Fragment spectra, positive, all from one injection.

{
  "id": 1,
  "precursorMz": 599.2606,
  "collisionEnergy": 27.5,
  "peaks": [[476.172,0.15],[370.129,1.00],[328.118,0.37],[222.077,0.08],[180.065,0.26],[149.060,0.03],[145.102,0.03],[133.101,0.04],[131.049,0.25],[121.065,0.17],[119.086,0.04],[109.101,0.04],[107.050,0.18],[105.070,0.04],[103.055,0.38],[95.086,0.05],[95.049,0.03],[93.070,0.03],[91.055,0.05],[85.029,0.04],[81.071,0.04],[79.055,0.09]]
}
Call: By mass alone: 121.065 C8H9O+, 107.050 C7H7O+, 103.055 C8H7+.

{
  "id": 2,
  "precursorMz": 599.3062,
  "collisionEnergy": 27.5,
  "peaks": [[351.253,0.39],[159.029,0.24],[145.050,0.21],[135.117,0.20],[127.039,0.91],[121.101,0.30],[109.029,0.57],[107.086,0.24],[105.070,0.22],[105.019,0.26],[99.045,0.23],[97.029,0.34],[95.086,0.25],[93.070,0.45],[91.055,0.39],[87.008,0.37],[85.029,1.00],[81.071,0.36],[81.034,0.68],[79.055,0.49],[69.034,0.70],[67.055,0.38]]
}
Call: Best ion formula, uncertain: C30H47O12+. Estimated probability 0.83.

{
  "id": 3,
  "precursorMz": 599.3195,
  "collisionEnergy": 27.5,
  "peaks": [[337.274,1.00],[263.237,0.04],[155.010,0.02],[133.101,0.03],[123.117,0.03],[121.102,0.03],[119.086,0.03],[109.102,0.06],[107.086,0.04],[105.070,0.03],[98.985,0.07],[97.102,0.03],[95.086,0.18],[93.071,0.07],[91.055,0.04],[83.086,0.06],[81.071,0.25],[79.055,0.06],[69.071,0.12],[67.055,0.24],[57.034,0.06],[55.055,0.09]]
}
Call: By mass alone: 95.086 C7H11+, 93.071 C7H9+, 81.071 C6H9+. Ranked ion formulas (unconfirmed): C27H52O12P+, score 0.66; C32H48NaO9+, score 0.26. Top candidate: [M+H]+ of C27H51O12P.

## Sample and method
Source given for the study: Osmanthus fragrans
Mass spectrometer: Q Exactive
Study: Reference metabolome of Osmanthus fragrans, several tissues, redundant spectra removed
